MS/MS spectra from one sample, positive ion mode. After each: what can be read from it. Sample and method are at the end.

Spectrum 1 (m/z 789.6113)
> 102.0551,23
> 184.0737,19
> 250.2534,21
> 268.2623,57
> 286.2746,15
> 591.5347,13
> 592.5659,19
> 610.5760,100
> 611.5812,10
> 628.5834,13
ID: Small ions: 102.0551 C4H8NO2+. No confident formula. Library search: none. The spectrum may be mixed. Retention 875 s. Energy setting: 30.

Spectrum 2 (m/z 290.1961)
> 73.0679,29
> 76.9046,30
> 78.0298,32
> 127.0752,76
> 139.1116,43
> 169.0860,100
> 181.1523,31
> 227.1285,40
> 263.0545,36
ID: Tentative composition C14H28NO5+. A better scan would help confirm this. The spectrum may be mixed. Retention 875 s. Energy setting: 30.

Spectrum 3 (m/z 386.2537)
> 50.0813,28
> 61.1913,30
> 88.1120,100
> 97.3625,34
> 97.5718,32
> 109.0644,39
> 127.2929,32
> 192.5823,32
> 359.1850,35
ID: Tentative composition C20H36NO6+. A better scan would help confirm this. Much of the strong signal is not assigned to this ion. The spectrum may be mixed. Retention 875 s. Energy setting: 30.

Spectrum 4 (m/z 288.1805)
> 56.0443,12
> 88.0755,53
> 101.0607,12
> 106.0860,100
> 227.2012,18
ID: The ion is C14H26NO5+. A better scan would help confirm this. The spectrum may be mixed. Retention 875 s. Energy setting: 30.
Peak formulas, by exact mass: 88.0755 C4H10NO+; 106.0860 C4H12NO2+ (C10H14O3 lost)

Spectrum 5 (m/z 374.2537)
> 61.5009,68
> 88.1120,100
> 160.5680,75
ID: Tentative composition C19H36NO6+. A better scan would help confirm this. Much of the strong signal is not assigned to this ion. The spectrum may be mixed. Retention 875 s. Energy setting: 30.

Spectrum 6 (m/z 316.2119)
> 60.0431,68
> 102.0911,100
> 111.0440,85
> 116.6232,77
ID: Tentative composition C16H30NO5+. A better scan would help confirm this. The spectrum may be mixed. Retention 875 s. Energy setting: 30.
Peak formulas, by exact mass: 102.0911 C5H12NO+; 111.0440 C6H7O2+

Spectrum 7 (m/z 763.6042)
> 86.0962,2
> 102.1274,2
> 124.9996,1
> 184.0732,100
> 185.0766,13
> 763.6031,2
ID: Likely the lipid PC 34:0 (C42H84NO8P, [M+H]+). What was isolated is the M+1 isotope of that ion. Retention 876 s. Energy setting: 30.

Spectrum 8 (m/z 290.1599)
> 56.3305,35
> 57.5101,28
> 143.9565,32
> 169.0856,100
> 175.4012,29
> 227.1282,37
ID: The ion is C13H24NO6+. A better scan would help confirm this. Retention 876 s. Energy setting: 30.
Candidates for C13H23NO6 [M+H]+, with the chance of each: diethyl 2-[(2S)-4-methyl-1-nitropentan-2-yl]propanedioate, CCOC(=O)C(C(=O)OCC)C(CC(C)C)C[N+](=O)[O-] (0.30); other (0.70)
Peak formulas, by exact mass: 169.0856 C9H13O3+ (C4H11NO3 lost); 227.1282 C12H19O4+ (CH5NO2 lost)

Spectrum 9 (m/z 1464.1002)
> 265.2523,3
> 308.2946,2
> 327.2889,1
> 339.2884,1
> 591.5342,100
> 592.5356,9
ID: The ion is C80H157N2O16P2+. This ion alone may not settle the call. Much of the strong signal is not assigned to this ion. Retention 876 s. Energy setting: 30.

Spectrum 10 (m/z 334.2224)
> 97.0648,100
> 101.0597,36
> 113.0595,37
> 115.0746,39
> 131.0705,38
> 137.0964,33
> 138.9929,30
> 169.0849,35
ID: C16H32NO6+; most likely C16H28O6 as [M+NH4]+. No structure assigned. The spectrum may be mixed. Retention 876 s. Energy setting: 30.
Peak formulas, by exact mass: 97.0648 C6H9O+; 101.0597 C5H9O2+; 113.0595 C6H9O2+; 115.0746 C6H11O2+; 131.0705 C6H11O3+; 137.0964 C9H13O+ (C7H19NO5 lost); 169.0849 C9H13O3+ (C7H19NO3 lost)

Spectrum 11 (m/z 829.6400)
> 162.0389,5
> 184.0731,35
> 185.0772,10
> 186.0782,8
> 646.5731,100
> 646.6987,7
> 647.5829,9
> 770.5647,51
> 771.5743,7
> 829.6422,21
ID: C44H91N2NaO8P+; most likely C44H91N2O8P as [M+Na]+. No structure assigned. Class: Sphingolipids. Retention 876 s. Energy setting: 30.
Peak formulas, by exact mass: 162.0389 C5H8NO5+; 646.5731 C39H77NNaO4+ (C5H14NO4P lost); 770.5647 C41H82NNaO8P+ (C3H9N lost); 829.6422 C44H91N2NaO8P+ (precursor)

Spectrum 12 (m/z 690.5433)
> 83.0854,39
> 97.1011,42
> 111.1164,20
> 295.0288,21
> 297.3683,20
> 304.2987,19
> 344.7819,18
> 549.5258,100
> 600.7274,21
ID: The ion is C38H77NO7P+. Retention 876 s. Energy setting: 30.

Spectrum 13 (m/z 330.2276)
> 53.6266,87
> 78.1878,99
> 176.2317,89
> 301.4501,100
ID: Tentative composition C17H32NO5+. A better scan would help confirm this. Much of the strong signal is not assigned to this ion. The spectrum may be mixed. Retention 877 s. Energy setting: 30.

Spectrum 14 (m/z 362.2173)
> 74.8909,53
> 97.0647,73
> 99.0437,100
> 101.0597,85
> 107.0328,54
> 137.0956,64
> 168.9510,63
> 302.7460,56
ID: The ion is C17H32NO7+. A better scan would help confirm this. Retention 877 s. Energy setting: 30.
Candidates for C17H28O7 [M+NH4]+, with the chance of each: [6-oxo-6-(2-prop-2-enoyloxyethoxy)hexyl] 6-hydroxyhexanoate, C=CC(=O)OCCOC(=O)CCCCCOC(=O)CCCCCO (0.23); other (0.77)
Peak formulas, by exact mass: 97.0647 C6H9O+; 99.0437 C5H7O2+; 101.0597 C5H9O2+; 107.0328 C3H7O4+; 137.0956 C9H13O+

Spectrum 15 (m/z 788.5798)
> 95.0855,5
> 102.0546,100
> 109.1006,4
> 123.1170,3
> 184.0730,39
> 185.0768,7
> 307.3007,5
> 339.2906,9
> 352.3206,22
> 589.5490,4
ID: Tentative composition C43H83NO9P+. Retention 877 s. Energy setting: 30.
Peak formulas, by exact mass: 95.0855 C7H11+; 102.0546 C4H8NO2+; 109.1006 C8H13+; 184.0730 C5H15NO4P+; 352.3206 C22H42NO2+

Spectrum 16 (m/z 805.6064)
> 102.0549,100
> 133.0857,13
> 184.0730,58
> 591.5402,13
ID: Tentative composition C43H86N2O9P+. This ion alone may not settle the call. Retention 877 s. Energy setting: 30.
Peak formulas, by exact mass: 102.0549 C4H8NO2+; 184.0730 C5H15NO4P+

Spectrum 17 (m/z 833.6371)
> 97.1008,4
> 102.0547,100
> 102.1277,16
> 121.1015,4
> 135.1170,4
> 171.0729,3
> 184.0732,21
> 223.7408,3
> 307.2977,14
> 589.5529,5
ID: Small ions: 102.1277 C6H16N+, 102.0547 C4H8NO2+. No confident formula. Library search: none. Retention 877 s. Energy setting: 30.

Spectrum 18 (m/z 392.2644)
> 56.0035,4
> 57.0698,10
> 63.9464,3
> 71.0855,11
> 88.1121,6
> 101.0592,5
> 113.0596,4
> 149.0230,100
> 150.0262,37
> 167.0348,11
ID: Tentative composition C19H38NO7+. This ion alone may not settle the call. The spectrum may be mixed. Retention 878 s. Energy setting: 30.
Peak formulas, by exact mass: 57.0698 C4H9+; 71.0855 C5H11+; 88.1121 C5H14N+; 101.0592 C5H9O2+; 149.0230 C8H5O3+

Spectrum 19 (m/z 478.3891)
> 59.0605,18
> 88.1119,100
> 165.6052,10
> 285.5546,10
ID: Tentative composition C29H52NO4+. The spectrum may be mixed. Retention 878 s. Energy setting: 30.
Peak formulas, by exact mass: 88.1119 C5H14N+

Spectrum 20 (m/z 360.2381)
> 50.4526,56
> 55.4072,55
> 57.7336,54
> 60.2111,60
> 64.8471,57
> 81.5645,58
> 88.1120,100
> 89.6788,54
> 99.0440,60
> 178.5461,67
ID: The ion is C18H34NO6+. This ion alone may not settle the call. Much of the strong signal is not assigned to this ion. The spectrum may be mixed. Retention 878 s. Energy setting: 30.

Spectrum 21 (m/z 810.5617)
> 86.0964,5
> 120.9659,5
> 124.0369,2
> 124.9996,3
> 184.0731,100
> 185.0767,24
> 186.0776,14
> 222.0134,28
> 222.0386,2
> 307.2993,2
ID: Tentative composition C43H82NNaO9P+. Class: Glycerophospholipids. This ion alone may not settle the call. Retention 878 s. Energy setting: 30.
Peak formulas, by exact mass: 86.0964 C5H12N+; 222.0134 C4H10NNaO6P+

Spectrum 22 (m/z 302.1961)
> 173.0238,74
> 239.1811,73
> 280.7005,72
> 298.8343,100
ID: Tentative composition C15H28NO5+. A better scan would help confirm this. Much of the strong signal is not assigned to this ion. Retention 878 s. Energy setting: 30.

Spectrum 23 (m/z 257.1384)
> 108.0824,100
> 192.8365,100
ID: Tentative composition C13H21O5+. This ion alone may not settle the call. The spectrum may be mixed. Retention 878 s. Energy setting: 30.

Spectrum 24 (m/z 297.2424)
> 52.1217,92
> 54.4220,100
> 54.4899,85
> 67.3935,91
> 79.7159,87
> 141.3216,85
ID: Tentative composition C18H33O3+. A better scan would help confirm this. Much of the strong signal is not assigned to this ion. The spectrum may be mixed. Retention 878 s. Energy setting: 30.

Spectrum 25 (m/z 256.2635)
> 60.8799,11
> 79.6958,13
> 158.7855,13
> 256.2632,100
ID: Tentative composition C16H34NO+. This ion alone may not settle the call. The spectrum may be mixed. Retention 878 s. Energy setting: 30.

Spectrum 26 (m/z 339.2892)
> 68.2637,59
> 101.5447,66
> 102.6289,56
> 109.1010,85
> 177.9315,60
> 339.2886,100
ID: The ion is C21H39O3+. A better scan would help confirm this. Much of the strong signal is not assigned to this ion. Retention 879 s. Energy setting: 30.

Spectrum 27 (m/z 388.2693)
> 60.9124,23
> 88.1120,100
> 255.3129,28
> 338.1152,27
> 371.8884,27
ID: Small ions: 88.1120 C5H14N+. Tentative formulas, best first: C20H38NO6+ (score 0.11, explains 33%). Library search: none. The spectrum may be mixed. Retention 879 s. Energy setting: 30.

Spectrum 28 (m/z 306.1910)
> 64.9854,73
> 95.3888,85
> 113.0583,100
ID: Tentative composition C14H28NO6+. A better scan would help confirm this. Much of the strong signal is not assigned to this ion. Retention 879 s. Energy setting: 30.

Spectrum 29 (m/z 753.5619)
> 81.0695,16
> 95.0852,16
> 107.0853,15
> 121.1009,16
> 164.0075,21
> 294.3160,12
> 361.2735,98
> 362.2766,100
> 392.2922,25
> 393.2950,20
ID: The ion is C43H79NO7P+. Class: Glycerophospholipids. What was isolated is the M+1 isotope of that ion. Retention 879 s. Energy setting: 30.

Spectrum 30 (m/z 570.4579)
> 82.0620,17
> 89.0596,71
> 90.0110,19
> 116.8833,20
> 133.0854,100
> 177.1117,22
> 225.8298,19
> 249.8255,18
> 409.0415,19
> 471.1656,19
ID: C29H64NO9+; most likely C29H60O9 as [M+NH4]+. No structure assigned. A better scan would help confirm this. Retention 879 s. Energy setting: 30.
Candidates for C29H60O9 [M+NH4]+, with the chance of each: CCCCCCCCCCCCCOCCOCCOCCOCCOCCOCCOCCOCCO (0.30); CCCCCCCCCCCC(C)OCCOCCOCCOCCOCCOCCOCCOCCO (0.04); CC(C)CCCCCCCCCCOCCOCCOCCOCCOCCOCCOCCOCCO (0.03); other (0.63)
Peak formulas, by exact mass: 89.0596 C4H9O2+; 133.0854 C6H13O3+; 177.1117 C8H17O4+

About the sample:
Organism: Caenorhabditis elegans
MS platform: Thermo Orbitrap ID-X Tribrid
Study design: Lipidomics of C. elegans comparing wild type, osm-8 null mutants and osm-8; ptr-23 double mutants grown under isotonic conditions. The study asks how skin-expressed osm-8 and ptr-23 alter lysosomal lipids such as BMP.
Method: positive mode lipidomics, C18
Medium: NGM plates with OP50, 51 mM NaCl
Genotype: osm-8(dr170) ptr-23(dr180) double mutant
Material: whole worms (day 1 adults)
Time: day 1 adult
Dataset: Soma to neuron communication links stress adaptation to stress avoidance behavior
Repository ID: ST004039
